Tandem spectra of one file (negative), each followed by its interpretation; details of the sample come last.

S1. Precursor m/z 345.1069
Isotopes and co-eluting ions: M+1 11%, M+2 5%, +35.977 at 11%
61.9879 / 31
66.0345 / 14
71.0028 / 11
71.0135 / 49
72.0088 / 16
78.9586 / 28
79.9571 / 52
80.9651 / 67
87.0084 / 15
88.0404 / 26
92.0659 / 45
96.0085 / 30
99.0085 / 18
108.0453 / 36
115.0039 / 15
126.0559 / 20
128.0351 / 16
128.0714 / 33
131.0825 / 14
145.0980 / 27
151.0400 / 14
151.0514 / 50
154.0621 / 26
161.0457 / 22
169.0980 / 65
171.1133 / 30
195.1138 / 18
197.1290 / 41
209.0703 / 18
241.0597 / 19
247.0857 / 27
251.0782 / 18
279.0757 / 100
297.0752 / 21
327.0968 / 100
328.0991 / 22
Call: Losses from the precursor: H2O to 327.0968. Low-mass fragments fit 169.0980 C8H13N2O2-, 154.0621 C6H8N3O2-, 145.0980 C6H13N2O2-, 131.0825 C5H11N2O2-, 128.0714 C6H10NO2-, 128.0351 C5H6NO3-, 126.0559 C6H8NO2-, 115.0039 C4H3O4-, 108.0453 C6H6NO-, 99.0085 C4H3O3-, 96.0085 C4H2NO2-, 88.0404 C3H6NO2-, 87.0084 C3H3O3-, 72.0088 C2H2NO2-, 71.0135 C3H3O2-, 66.0345 C4H4N-. No confident formula. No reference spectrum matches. It comes off at 17.4 min. CE 77.

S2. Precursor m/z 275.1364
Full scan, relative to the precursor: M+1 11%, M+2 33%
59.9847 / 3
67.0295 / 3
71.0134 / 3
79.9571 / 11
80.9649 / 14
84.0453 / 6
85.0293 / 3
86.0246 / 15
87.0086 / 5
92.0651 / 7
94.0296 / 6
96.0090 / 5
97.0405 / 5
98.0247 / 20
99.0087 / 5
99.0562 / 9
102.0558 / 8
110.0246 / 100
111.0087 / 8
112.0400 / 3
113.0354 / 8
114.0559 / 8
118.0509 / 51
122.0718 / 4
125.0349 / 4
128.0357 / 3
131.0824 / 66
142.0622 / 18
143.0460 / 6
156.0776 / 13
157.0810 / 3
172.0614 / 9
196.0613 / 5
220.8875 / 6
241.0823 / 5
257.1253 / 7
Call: Formula candidates: C10H19N4O5- (85% of fragment height). The first would be C10H20N4O5 as [M-H]-. Assuming C10H19N4O5-: fragments: 257.1253 C10H17N4O4-, 196.0613 C9H10NO4-, 172.0614 C7H10NO4-, 156.0776 C6H10N3O2-, 143.0460 C5H7N2O3-, 142.0622 C5H8N3O2-, 131.0824 C5H11N2O2-, 122.0718 C6H8N3-, 118.0509 C4H8NO3-, 114.0559 C5H8NO2-, 113.0354 C4H5N2O2-, 111.0087 C5H3O3-, 110.0246 C5H4NO2-, 102.0558 C4H8NO2-, 99.0562 C4H7N2O-, 99.0087 C4H3O3-, 98.0247 C4H4NO2-, 97.0405 C4H5N2O-, 96.0090 C4H2NO2-, 94.0296 C5H4NO-, 87.0086 C3H3O3-, 86.0246 C3H4NO2-, 84.0453 C4H6NO-. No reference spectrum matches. It comes off at 17.3 min. CE 77.

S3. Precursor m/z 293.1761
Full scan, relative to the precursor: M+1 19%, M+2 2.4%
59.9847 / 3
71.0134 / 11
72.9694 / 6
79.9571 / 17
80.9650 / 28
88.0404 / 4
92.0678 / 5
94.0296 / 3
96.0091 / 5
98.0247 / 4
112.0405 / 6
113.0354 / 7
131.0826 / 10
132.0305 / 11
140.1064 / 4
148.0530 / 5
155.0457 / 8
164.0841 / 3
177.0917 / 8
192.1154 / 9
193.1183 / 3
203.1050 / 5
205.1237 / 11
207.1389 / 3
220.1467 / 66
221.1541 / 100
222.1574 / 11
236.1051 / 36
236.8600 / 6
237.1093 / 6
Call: [M-H]- of C17H26O4; best candidate, uncertain: CC(C)(C)C1=CC(O)(CCC(=O)O)C=C(C(C)(C)C)C1=O. Likely class: Prenol lipids. It comes off at 17.3 min. CE 77.
Ranked candidates for C17H26O4 [M-H]-: CC(C)(C)C1=CC(O)(CCC(=O)O)C=C(C(C)(C)C)C1=O: 0.60; something else: 0.40
Peaks: 71.0134 = C3H3O2-; 177.0917 = C11H13O2- loss of C6H12O2; 205.1237 = C13H17O2- loss of C4H8O2; 220.1467 = C14H20O2-•; 221.1541 = C14H21O2- loss of C3H4O2; 236.1051 = C13H16O4-•

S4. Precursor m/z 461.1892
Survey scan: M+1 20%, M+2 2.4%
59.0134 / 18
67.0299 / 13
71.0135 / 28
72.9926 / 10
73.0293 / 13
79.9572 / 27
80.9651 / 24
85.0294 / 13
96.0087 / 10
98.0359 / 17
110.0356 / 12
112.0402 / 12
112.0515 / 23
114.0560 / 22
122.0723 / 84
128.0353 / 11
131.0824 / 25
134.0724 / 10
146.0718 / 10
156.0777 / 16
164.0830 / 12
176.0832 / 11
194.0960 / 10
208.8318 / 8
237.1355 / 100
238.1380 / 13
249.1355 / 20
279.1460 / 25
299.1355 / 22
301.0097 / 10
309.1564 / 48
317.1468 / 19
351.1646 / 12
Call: Losses from the precursor: C6H10O5 to 299.1355. Low-mass fragments fit 156.0777 C6H10N3O2-, 146.0718 C8H8N3-, 134.0724 C7H8N3-, 131.0824 C5H11N2O2-, 128.0353 C5H6NO3-, 122.0723 C6H8N3-, 114.0560 C5H8NO2-, 112.0515 C4H6N3O-, 112.0402 C5H6NO2-, 110.0356 C4H4N3O-, 98.0359 C3H4N3O-, 96.0087 C4H2NO2-, 85.0294 C4H5O2-, 73.0293 C3H5O2-, 72.9926 C2HO3-, 71.0135 C3H3O2-, 67.0299 C3H3N2-, 59.0134 C2H3O2-. Formula candidates: C18H29N4O10- (86% of fragment height); C19H33N4O5S2- (100% of fragment height). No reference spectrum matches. It comes off at 17.3 min. CE 77.

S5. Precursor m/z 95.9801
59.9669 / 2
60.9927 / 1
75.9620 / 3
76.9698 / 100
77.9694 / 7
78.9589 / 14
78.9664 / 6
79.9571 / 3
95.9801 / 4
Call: Reads as inorganic or metal-containing ion. The spectrum may be mixed. It comes off at 17.3 min. CE 77.

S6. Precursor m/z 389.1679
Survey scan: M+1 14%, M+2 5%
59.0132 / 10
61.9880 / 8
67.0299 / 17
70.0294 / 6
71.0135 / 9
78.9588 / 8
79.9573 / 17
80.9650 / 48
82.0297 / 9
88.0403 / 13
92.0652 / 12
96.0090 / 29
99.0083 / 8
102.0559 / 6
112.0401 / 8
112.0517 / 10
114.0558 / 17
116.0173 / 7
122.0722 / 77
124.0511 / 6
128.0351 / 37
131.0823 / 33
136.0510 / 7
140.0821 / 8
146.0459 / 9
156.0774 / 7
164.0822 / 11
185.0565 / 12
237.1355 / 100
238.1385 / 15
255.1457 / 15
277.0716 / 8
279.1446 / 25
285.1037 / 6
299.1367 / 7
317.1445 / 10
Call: Low-mass fragments fit 156.0774 C6H10N3O2-, 146.0459 C5H8NO4-, 140.0821 C6H10N3O-, 131.0823 C5H11N2O2-, 128.0351 C5H6NO3-, 124.0511 C5H6N3O-, 122.0722 C6H8N3-, 114.0558 C5H8NO2-, 112.0517 C4H6N3O-, 112.0401 C5H6NO2-, 102.0559 C4H8NO2-, 99.0083 C4H3O3-, 96.0090 C4H2NO2-, 88.0403 C3H6NO2-, 82.0297 C4H4NO-, 71.0135 C3H3O2-, 70.0294 C3H4NO-, 67.0299 C3H3N2-, 59.0132 C2H3O2-. No confident formula. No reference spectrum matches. It comes off at 17.3 min. CE 77.

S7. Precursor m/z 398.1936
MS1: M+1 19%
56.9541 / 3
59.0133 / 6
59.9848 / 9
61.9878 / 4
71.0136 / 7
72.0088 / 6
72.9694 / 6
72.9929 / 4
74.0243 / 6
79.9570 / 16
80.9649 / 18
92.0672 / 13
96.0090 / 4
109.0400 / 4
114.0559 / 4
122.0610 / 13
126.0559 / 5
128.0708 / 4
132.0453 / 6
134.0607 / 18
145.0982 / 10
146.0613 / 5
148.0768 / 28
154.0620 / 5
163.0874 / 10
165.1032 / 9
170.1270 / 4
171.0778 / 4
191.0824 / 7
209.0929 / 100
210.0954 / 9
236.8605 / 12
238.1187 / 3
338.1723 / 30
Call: Losses from the precursor: C2H4O2 to 338.1723. Low-mass fragments fit 165.1032 C9H13N2O-, 145.0982 C6H13N2O2-, 122.0610 C7H8NO-, 74.0243 C2H4NO2-, 72.0088 C2H2NO2-, 71.0136 C3H3O2-, 59.0133 C2H3O2-. Formula candidates: C18H28N3O7- (75% of fragment height). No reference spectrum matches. It comes off at 17.4 min. CE 77.

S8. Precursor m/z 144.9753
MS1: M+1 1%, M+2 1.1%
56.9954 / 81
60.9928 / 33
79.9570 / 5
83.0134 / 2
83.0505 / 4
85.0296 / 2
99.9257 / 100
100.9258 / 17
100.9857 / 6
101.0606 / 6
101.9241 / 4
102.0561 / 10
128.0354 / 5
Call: No confident formula. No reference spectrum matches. It comes off at 17.4 min. CE 77.

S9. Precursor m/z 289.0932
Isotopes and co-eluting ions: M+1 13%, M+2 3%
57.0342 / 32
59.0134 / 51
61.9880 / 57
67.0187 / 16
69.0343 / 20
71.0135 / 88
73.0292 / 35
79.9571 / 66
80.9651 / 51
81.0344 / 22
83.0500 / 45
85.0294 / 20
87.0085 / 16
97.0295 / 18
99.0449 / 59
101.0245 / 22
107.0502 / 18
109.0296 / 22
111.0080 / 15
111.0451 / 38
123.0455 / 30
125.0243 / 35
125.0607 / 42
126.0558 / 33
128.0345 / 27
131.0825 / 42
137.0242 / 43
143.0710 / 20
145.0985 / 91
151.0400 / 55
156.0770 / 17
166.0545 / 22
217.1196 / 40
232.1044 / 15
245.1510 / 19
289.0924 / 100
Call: Ion formula probably C12H17O8-. It comes off at 17.3 min. CE 77.
Peaks: 57.0342 = C3H5O-; 59.0134 = C2H3O2-; 67.0187 = C4H3O-; 69.0343 = C4H5O-; 71.0135 = C3H3O2-; 73.0292 = C3H5O2-; 81.0344 = C5H5O-; 83.0500 = C5H7O-; 85.0294 = C4H5O2-; 87.0085 = C3H3O3-; 97.0295 = C5H5O2- loss of C7H12O6; 99.0449 = C5H7O2- loss of C7H10O6; 101.0245 = C4H5O3- loss of C8H12O5; 107.0502 = C7H7O- loss of C5H10O7; 109.0296 = C6H5O2- loss of C6H12O6; 111.0080 = C5H3O3- loss of C7H14O5; 111.0451 = C6H7O2- loss of C6H10O6; 123.0455 = C7H7O2- loss of C5H10O6; 125.0243 = C6H5O3- loss of C6H12O5; 125.0607 = C7H9O2- loss of C5H8O6; 137.0242 = C7H5O3- loss of C5H12O5; 143.0710 = C7H11O3- loss of C5H6O5; 151.0400 = C8H7O3- loss of C4H10O5; 289.0924 = C12H17O8- (precursor)

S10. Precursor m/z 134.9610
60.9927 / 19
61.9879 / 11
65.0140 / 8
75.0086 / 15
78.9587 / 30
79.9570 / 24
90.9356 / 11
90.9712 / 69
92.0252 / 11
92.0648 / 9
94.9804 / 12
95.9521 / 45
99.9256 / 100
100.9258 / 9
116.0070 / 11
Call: Reads as inorganic or metal-containing ion. It comes off at 17.4 min. CE 77.

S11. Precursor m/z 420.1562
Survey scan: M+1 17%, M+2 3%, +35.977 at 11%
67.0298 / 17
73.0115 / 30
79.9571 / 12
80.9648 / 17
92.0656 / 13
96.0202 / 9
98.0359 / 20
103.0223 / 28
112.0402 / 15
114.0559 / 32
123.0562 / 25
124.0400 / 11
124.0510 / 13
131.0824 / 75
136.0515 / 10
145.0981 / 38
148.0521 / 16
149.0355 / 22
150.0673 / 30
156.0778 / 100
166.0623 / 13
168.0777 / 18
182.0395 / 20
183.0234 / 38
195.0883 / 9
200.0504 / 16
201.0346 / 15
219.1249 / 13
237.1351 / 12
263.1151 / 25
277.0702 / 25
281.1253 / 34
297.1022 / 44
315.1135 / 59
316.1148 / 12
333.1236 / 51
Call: Low-mass fragments fit 168.0777 C7H10N3O2-, 156.0778 C6H10N3O2-, 145.0981 C6H13N2O2-, 131.0824 C5H11N2O2-, 124.0510 C5H6N3O-, 124.0400 C6H6NO2-, 123.0562 C6H7N2O-, 114.0559 C5H8NO2-, 112.0402 C5H6NO2-, 98.0359 C3H4N3O-, 96.0202 C3H2N3O-, 67.0298 C3H3N2-. Formula candidates: C15H26N5O7S- (100% of fragment height). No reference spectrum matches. It comes off at 17.5 min. CE 77.

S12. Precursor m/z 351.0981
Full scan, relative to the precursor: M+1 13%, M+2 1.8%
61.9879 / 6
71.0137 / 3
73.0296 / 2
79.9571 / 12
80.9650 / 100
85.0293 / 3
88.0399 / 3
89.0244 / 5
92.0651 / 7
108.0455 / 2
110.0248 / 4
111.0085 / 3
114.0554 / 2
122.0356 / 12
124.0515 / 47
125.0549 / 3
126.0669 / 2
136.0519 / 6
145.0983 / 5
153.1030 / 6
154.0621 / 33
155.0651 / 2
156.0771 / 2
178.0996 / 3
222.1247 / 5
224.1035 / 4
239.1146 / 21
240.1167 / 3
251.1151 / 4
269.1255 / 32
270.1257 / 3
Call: Formula candidates: C11H19N4O7S- (87% of fragment height). The first would be C11H20N4O7S as [M-H]-. Assuming C11H19N4O7S-: assigned ions: 269.1255 C11H17N4O4-, 239.1146 C10H15N4O3-, 224.1035 C10H14N3O3-, 154.0621 C6H8N3O2-, 153.1030 C8H13N2O-, 145.0983 C6H13N2O2-, 136.0519 C6H6N3O-, 124.0515 C5H6N3O-, 122.0356 C5H4N3O-, 110.0248 C5H4NO2-, 89.0244 C3H5O3-, 80.9650 HO3S-. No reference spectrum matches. It comes off at 17.4 min. CE 77.

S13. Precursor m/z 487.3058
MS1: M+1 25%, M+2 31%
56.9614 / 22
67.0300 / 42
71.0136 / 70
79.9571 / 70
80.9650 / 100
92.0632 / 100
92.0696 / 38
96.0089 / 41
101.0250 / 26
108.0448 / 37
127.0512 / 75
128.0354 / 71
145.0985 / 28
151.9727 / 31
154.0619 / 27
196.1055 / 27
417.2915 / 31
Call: Low-mass fragments fit 154.0619 C6H8N3O2-, 145.0985 C6H13N2O2-, 128.0354 C5H6NO3-, 127.0512 C5H7N2O2-, 96.0089 C4H2NO2-, 71.0136 C3H3O2-, 67.0300 C3H3N2-. No confident formula. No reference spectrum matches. It comes off at 17.4 min. CE 77.

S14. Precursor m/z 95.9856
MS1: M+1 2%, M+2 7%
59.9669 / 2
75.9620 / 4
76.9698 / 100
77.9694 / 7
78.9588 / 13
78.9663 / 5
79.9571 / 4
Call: Reads as inorganic or metal-containing ion. It comes off at 17.4 min. CE 77.

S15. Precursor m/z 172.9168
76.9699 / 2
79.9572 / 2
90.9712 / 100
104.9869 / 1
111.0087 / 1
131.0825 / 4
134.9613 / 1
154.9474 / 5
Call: Reads as inorganic or metal-containing ion. It comes off at 17.4 min. CE 77.

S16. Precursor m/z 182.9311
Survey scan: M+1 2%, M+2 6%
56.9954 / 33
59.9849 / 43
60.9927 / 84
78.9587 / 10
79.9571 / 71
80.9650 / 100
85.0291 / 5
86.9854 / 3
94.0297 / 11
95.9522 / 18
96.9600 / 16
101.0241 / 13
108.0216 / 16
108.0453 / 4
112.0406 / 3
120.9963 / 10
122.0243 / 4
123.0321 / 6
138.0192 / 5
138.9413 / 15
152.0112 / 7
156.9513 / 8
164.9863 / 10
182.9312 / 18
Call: Losses from the precursor: CO2 to 138.9413. No confident formula. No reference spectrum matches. It comes off at 17.4 min. CE 77.

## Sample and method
Organism listed for the study: Mus musculus
Instrument: Thermo Q Exactive Orbitrap
Preparation in this study: Stool homogenized in 50% acetonitrile, extracted with cold methanol containing labelled internal standards; 10 uL injected on HILIC (ZIC-pHILIC) LC-MS, Q Exactive Orbitrap, full scan with polarity switching, 85-1275 m/z; IDEOM processing.
Sample: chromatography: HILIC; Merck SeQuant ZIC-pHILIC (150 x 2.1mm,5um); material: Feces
Study: Human to mouse microbiota transfer model demonstrates disease-modifying effects of the short-chain fatty acid biotherapy modified microbiota
